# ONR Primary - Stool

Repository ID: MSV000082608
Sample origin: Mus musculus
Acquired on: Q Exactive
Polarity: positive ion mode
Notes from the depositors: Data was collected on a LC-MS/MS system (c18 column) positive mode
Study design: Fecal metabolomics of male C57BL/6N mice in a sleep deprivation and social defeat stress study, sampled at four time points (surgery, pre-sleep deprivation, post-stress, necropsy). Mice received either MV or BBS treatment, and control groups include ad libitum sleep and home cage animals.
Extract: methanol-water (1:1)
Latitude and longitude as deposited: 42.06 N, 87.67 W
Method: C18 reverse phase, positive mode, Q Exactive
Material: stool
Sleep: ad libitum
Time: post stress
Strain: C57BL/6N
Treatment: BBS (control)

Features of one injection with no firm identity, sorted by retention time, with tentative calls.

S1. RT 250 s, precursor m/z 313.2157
313.215   100.0 "C21H29O2+ precursor"
277.216   82.6
295.228   62.1
67.054   59.0 "C5H7+"
141.127   55.8 "C9H17O+"
81.070   49.0 "C6H9+"
93.070   42.4 "C7H9+"
125.096   42.1 "C8H13O+"
109.101   39.9 "C8H13+"
95.085   39.1 "C7H11+"
121.101   38.7 "C9H13+"
107.086   36.4 "C8H11+"
133.101   36.1 "C10H13+"
97.101   33.4 "C7H13+"
83.086   33.3 "C6H11+"
99.080   30.9 "C6H11O+"
135.117   29.8 "C10H15+"
189.112   28.6
119.085   27.1 "C9H11+"
169.123   27.0 "C10H17O2+"
149.133   26.1 "C11H17+"
71.086   25.6 "C5H11+"
ID: The ion is C21H29O2+.

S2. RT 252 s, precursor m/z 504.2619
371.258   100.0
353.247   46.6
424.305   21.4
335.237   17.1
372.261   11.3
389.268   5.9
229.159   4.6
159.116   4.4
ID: Best ion formula, uncertain: C24H42NO8S+. Much of the strong signal is not assigned to this ion.

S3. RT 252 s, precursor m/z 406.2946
371.258   100.0 "C24H35O3+ loss of H2O + NH3"
353.247   55.1 "C24H33O2+ loss of 2 H2O + NH3"
335.236   28.4 "C24H31O+ loss of H9NO3"
159.117   12.1 "C12H15+"
372.261   9.4
145.101   8.3 "C11H13+"
173.132   7.1 "C13H17+"
185.132   7.0 "C14H17+"
211.148   6.7 "C16H19+"
95.085   6.7 "C7H11+"
227.142   6.7
81.070   6.6 "C6H9+"
131.085   6.1 "C10H11+"
133.101   5.9 "C10H13+"
119.085   5.6 "C9H11+"
197.132   5.6 "C15H17+"
229.158   5.4 "C16H21O+"
406.295   5.3 "C24H40NO4+ precursor"
317.226   5.0 "C24H29+ loss of H11NO4"
295.205   4.9 "C21H27O+"
354.250   4.9
147.116   4.7 "C11H15+"
ID: Likely formula C24H36O4 ([M+NH4]+, ion C24H40NO4+). Likely class: Steroids and steroid derivatives.
Structure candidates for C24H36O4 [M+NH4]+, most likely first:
- 3,12-Diketocholanic acid, CC(CCC(=O)O)C1CCC2C3CCC4CC(=O)CCC4(C)C3CC(=O)C12C 30%
- 3,7-Diketocholanic acid, CC(CCC(=O)O)C1CCC2C3C(=O)CC4CC(=O)CCC4(C)C3CCC12C 8%
- none of these 62%

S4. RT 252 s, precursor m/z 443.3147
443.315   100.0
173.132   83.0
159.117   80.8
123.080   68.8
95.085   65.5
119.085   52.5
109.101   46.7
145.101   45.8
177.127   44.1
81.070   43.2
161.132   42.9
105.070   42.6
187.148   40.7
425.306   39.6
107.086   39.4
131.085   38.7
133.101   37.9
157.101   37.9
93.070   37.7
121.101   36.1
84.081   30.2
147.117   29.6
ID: Low-mass fragments fit 173.132 C13H17+, 161.132 C12H17+, 159.117 C12H15+, 157.101 C12H13+, 147.117 C11H15+, 145.101 C11H13+, 133.101 C10H13+, 131.085 C10H11+, 123.080 C8H11O+, 121.101 C9H13+, 119.085 C9H11+, 109.101 C8H13+, 107.086 C8H11+, 105.070 C8H9+, 95.085 C7H11+, 93.070 C7H9+, 84.081 C5H10N+, 81.070 C6H9+. No confident formula. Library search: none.

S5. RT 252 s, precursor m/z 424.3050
371.258   100.0 "C24H35O3+ loss of 2 H2O + NH3"
353.247   35.7 "C24H33O2+ loss of H9NO3"
372.261   13.0
335.236   12.1 "C24H31O+ loss of H11NO4"
424.305   5.5 "C24H42NO5+ precursor"
354.250   4.7
173.132   4.4 "C13H17+"
ID: [M+NH4]+ of C24H38O5; probably 3-Dehydrocholic acid, CC(CCC(=O)O)C1CCC2C3C(O)CC4CC(=O)CCC4(C)C3CC(O)C12C or a near isomer. Likely class: Steroids and steroid derivatives.
Structure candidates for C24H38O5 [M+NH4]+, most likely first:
- 3-Dehydrocholic acid, CC(CCC(=O)O)C1CCC2C3C(O)CC4CC(=O)CCC4(C)C3CC(O)C12C 39%
- none of these 61%

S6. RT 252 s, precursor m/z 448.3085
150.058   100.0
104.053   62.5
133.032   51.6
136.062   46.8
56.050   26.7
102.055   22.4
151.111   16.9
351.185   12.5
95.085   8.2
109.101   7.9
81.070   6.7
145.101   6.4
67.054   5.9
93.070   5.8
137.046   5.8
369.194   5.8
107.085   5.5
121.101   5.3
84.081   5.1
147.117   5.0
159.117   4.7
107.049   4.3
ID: Ranked ion formulas (unconfirmed): C23H46NO5S+ 0.60. The first would be C23H45NO5S as [M+H]+. Assuming C23H46NO5S+: fragment formulas: 159.117 C12H15+, 151.111 C10H15O+, 150.058 C5H12NO2S+, 147.117 C11H15+, 145.101 C11H13+, 133.032 C5H9O2S+, 121.101 C9H13+, 109.101 C8H13+, 107.085 C8H11+, 107.049 C7H7O+, 104.053 C4H10NS+, 102.055 C4H8NO2+, 95.085 C7H11+, 93.070 C7H9+, 84.081 C5H10N+, 81.070 C6H9+, 67.054 C5H7+, 56.050 C3H6N+. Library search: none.

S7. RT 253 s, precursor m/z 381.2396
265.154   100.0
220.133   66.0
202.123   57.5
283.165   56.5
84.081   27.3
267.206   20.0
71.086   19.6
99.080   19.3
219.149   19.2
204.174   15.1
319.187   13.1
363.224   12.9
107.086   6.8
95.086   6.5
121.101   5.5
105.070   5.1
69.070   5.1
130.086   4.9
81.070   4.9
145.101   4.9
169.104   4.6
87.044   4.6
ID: Low-mass fragments fit 121.101 C9H13+, 107.086 C8H11+, 105.070 C8H9+, 99.080 C6H11O+, 95.086 C7H11+, 84.081 C5H10N+, 71.086 C5H11+, 69.070 C5H9+. No confident formula. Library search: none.

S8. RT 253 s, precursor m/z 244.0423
216.048   100.0 "C12H10NOS+ loss of CO"
244.042   71.1 "C13H10NO2S+ precursor"
133.065   68.6
123.044   59.0 "C7H7O2+"
107.049   33.3 "C7H7O+"
202.032   16.7 "C11H8NOS+ loss of C2H2O"
134.068   13.2
105.070   10.6
124.047   8.4
ID: Best ion formula, uncertain: C13H10NO2S+.

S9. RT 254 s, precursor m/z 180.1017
180.102   100.0 "C10H14NO2+ precursor"
56.965   24.2
138.091   14.9 "C8H12NO+ loss of C2H2O"
120.081   13.9 "C8H10N+ loss of C2H4O2"
97.991   12.3
121.088   9.8 "C8H11N+•"
116.002   7.8
162.091   6.1 "C10H12NO+ loss of H2O"
136.112   5.3 "C9H14N+ loss of CO2"
161.132   3.5
116.972   3.2
95.085   2.9 "C7H11+ loss of C3H3NO2"
93.070   2.9 "C7H9+ loss of C3H5NO2"
134.096   2.8 "C9H12N+ loss of CH2O2"
134.013   2.7
121.101   2.7 "C9H13+ loss of CHNO2"
119.085   2.5 "C9H11+ loss of CH3NO2"
135.080   1.7 "C9H11O+ loss of CH3NO"
91.054   1.7 "C7H7+ loss of C3H7NO2"
105.070   1.6 "C8H9+ loss of C2H5NO2"
81.070   1.4 "C6H9+ loss of C4H5NO2"
140.068   1.3
ID: The ion is C10H14NO2+.

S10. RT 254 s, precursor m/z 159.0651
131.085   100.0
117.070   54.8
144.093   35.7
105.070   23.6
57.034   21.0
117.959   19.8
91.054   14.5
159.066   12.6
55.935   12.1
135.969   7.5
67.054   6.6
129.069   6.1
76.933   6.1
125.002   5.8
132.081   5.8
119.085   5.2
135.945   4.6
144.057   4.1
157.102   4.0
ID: Best ion formula, uncertain: C7H11O4+. This scan alone may not settle the call.

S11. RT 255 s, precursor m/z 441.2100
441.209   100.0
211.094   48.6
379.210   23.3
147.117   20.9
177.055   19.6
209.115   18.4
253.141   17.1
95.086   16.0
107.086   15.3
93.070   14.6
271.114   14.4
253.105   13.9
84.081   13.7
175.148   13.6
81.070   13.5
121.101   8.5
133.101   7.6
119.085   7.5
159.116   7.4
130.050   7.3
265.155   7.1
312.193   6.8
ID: Low-mass fragments fit 159.116 C12H15+, 147.117 C11H15+, 133.101 C10H13+, 130.050 C5H8NO3+, 121.101 C9H13+, 119.085 C9H11+, 107.086 C8H11+, 95.086 C7H11+, 93.070 C7H9+, 84.081 C5H10N+, 81.070 C6H9+. No confident formula. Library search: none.

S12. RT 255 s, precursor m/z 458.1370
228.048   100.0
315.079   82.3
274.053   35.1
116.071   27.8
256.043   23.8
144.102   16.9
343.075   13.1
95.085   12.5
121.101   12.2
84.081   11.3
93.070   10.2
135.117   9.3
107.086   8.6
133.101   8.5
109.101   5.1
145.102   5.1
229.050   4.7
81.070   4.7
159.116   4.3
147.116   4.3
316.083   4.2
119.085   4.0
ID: Low-mass fragments fit 144.102 C7H14NO2+, 135.117 C10H15+, 133.101 C10H13+, 121.101 C9H13+, 116.071 C5H10NO2+, 109.101 C8H13+, 107.086 C8H11+, 95.085 C7H11+, 93.070 C7H9+, 84.081 C5H10N+. Ranked ion formulas (unconfirmed): C22H24N3O6S+ 0.45. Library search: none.

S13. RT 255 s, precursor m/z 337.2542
209.132   100.0 "C16H17+"
337.252   90.9 "C24H33O+ precursor"
319.241   66.1 "C24H31+ loss of H2O"
227.143   48.9 "C16H19O+"
223.148   11.4 "C17H19+"
183.116   9.4 "C14H15+"
237.164   8.5 "C18H21+"
95.085   8.0 "C7H11+"
211.148   7.9 "C16H19+"
293.225   7.6 "C22H29+ loss of C2H4O"
199.148   7.2 "C15H19+"
159.117   6.7 "C12H15+"
81.070   6.7 "C6H9+"
85.065   6.7 "C5H9O+"
320.245   6.5
210.135   6.5
225.163   6.1 "C17H21+"
157.101   6.0 "C12H13+"
171.117   5.6 "C13H15+"
107.085   5.5 "C8H11+"
169.101   4.7 "C13H13+"
119.085   4.7 "C9H11+"
ID: Best ion formula, uncertain: C24H33O+.

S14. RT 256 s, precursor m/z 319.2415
319.242   100.0 "C24H31+ precursor"
209.132   44.0 "C16H17+"
223.148   8.2 "C17H19+ loss of C7H12"
237.163   5.0 "C18H21+ loss of C6H10"
95.085   4.4 "C7H11+"
263.179   4.2 "C20H23+ loss of C4H8"
159.117   3.7 "C12H15+"
105.070   3.4 "C8H9+"
131.085   3.3 "C10H11+"
210.136   3.0
107.085   2.8 "C8H11+"
211.148   2.8 "C16H19+"
301.179   2.6
81.070   2.5 "C6H9+"
195.116   2.5 "C15H15+"
67.054   2.5 "C5H7+"
145.101   2.4 "C11H13+"
277.194   2.2 "C21H25+ loss of C3H6"
93.070   2.1 "C7H9+"
173.132   2.0 "C13H17+"
157.101   2.0 "C12H13+"
147.117   1.9 "C11H15+"
ID: Best ion formula, uncertain: C24H31+. The call may need more than this one scan.

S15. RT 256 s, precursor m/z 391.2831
355.263   100.0 "C24H35O2+ loss of 2 H2O"
337.252   28.0 "C24H33O+ loss of 3 H2O"
309.257   26.3 "C23H33+ loss of CH6O4"
147.117   20.3 "C11H15+"
107.085   19.3 "C8H11+"
81.070   17.8 "C6H9+"
319.241   15.5 "C24H31+ loss of H8O4"
135.117   14.9 "C10H15+"
159.117   14.9 "C12H15+"
95.085   13.8 "C7H11+"
133.101   13.3 "C10H13+"
373.274   12.7 "C24H37O3+ loss of H2O"
145.101   12.0 "C11H13+"
105.070   11.9 "C8H9+"
356.266   11.7
161.132   11.7 "C12H17+"
193.122   11.7 "C12H17O2+"
213.164   11.1 "C16H21+"
199.148   10.1 "C15H19+"
119.085   9.7 "C9H11+"
245.153   9.3 "C16H21O2+"
109.101   8.9 "C8H13+"
ID: Likely formula C24H38O4 ([M+H]+, ion C24H39O4+).
Structure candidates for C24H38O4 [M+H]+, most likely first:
- Apocholic acid, CC(CCC(=O)O)C1CCC2=C3CCC4CC(O)CCC4(C)C3CC(O)C21C 30%
- CC(CCC(=O)O)C1CCC2C3CCC4CCCCC4(C)C3C(=O)C(O)C12C 8%
- 3beta-Hydroxy-11-oxo-5beta-cholan-24-oic Acid, CC(CCC(=O)O)C1CCC2C3CCC4CC(O)CCC4(C)C3C(=O)CC12C 6%
- 3a,7k-chenodeoxy-cholic-acid, CC(CCC(=O)O)C1CCC2C3C(=O)CC4CC(O)CCC4(C)C3CCC12C 4%
- none of these 52%

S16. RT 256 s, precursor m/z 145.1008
145.101   100.0 "C11H13+ precursor"
122.019   29.2
117.070   15.8 "C9H9+ loss of C2H4"
105.070   14.5 "C8H9+ loss of C3H4"
130.078   10.2 "C10H10+•"
91.054   4.4 "C7H7+ loss of C4H6"
121.966   4.3
129.070   4.2 "C10H9+ loss of CH4"
143.086   3.6
97.008   2.5
103.054   2.1 "C8H7+ loss of C3H6"
115.054   2.0 "C9H7+ loss of C2H6"
ID: The ion is C11H13+.
Structure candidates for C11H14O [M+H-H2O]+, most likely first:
- 4-methyl-1,2,3,4-tetrahydronaphthalen-1-ol, CC1CCC(O)c2ccccc21 4%
- 1-methyl-3,4-dihydro-2H-naphthalen-1-ol, CC1(O)CCCc2ccccc21 4%
- 2,2-dimethyl-1,3-dihydroinden-1-ol, CC1(C)Cc2ccccc2C1O 3%
- none of these 89%

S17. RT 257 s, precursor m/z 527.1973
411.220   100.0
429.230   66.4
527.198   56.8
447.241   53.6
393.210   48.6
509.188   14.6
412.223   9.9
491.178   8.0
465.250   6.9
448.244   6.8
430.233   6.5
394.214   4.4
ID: Neutral losses: H2O to 509.188, SO3 to 447.241. No confident formula. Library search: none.

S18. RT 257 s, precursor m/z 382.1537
250.112   100.0 "C11H16N5S+"
182.049   70.7 "C6H8N5S+"
194.049   39.9 "C7H8N5S+"
382.154   37.9 "C16H24N5O4S+ precursor"
125.096   9.3 "C8H13O+"
189.111   6.7 "C9H17O4+"
107.085   4.0 "C8H11+"
ID: [M+H]+ of C16H23N5O4S, probably CSc1nc(NCC=C(C)C)c2ncn(C3OC(CO)C(O)C3O)c2n1. Likely class: Purine nucleosides.
Structure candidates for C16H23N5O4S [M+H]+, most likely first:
- CSc1nc(NCC=C(C)C)c2ncn(C3OC(CO)C(O)C3O)c2n1 72%
- none of these 28%

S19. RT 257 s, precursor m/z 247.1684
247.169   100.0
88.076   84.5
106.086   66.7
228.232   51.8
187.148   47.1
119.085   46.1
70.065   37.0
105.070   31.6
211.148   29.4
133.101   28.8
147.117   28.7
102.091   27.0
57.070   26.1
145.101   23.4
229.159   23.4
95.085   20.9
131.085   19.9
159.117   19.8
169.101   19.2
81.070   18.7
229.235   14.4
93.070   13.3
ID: Neutral losses: H2O to 229.159, 2 H2O to 211.148, C2H4O2 to 187.148. Low-mass fragments fit 159.117 C12H15+, 147.117 C11H15+, 145.101 C11H13+, 133.101 C10H13+, 131.085 C10H11+, 119.085 C9H11+, 105.070 C8H9+, 95.085 C7H11+, 93.070 C7H9+, 81.070 C6H9+, 70.065 C4H8N+, 57.070 C4H9+. No confident formula. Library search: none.

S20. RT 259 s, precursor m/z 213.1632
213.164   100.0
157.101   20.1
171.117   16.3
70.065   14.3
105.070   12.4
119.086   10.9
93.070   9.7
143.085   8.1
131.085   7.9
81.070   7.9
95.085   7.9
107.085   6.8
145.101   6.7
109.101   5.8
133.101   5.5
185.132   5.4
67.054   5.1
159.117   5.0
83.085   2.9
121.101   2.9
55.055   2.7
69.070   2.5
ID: Neutral losses: C2H4 to 185.132, C3H6 to 171.117, C4H8 to 157.101, C5H8 to 145.101. Low-mass fragments fit 171.117 C13H15+, 159.117 C12H15+, 157.101 C12H13+, 145.101 C11H13+, 143.085 C11H11+, 133.101 C10H13+, 131.085 C10H11+, 121.101 C9H13+, 119.086 C9H11+, 109.101 C8H13+, 107.085 C8H11+, 105.070 C8H9+, 95.085 C7H11+, 93.070 C7H9+, 83.085 C6H11+, 81.070 C6H9+, 69.070 C5H9+, 67.054 C5H7+, 55.055 C4H7+. No confident formula. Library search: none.

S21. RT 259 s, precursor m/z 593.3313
344.173   100.0 "C19H24N2O4+•"
343.165   38.8 "C19H23N2O4+"
593.334   19.3 "C33H45N4O6+ precursor"
468.250   14.1 "C26H34N3O5+"
345.177   9.4
469.255   7.6
285.158   7.3 "C17H21N2O2+"
180.102   5.8 "C10H14NO2+"
ID: Likely formula C33H44N4O6 ([M+H]+, ion C33H45N4O6+).
Structure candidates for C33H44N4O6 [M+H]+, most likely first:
- CCC1=C(C)C(Cc2[nH]c(C=C3N=C(CC4NC(=O)C(C)C4CC)C(C)=C3CCC(=O)O)c(CCC(=O)O)c2C)NC1=O (in silico) 16%
- none of these 84%

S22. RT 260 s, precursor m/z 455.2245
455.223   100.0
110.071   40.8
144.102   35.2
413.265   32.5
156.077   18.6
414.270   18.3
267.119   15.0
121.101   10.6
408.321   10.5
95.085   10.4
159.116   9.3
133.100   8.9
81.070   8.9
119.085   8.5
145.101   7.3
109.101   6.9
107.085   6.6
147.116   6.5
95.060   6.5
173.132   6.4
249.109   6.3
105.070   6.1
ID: Low-mass fragments fit 173.132 C13H17+, 159.116 C12H15+, 147.116 C11H15+, 145.101 C11H13+, 144.102 C7H14NO2+, 133.100 C10H13+, 121.101 C9H13+, 119.085 C9H11+, 110.071 C5H8N3+, 109.101 C8H13+, 107.085 C8H11+, 105.070 C8H9+, 95.085 C7H11+, 95.060 C5H7N2+, 81.070 C6H9+. No confident formula. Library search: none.
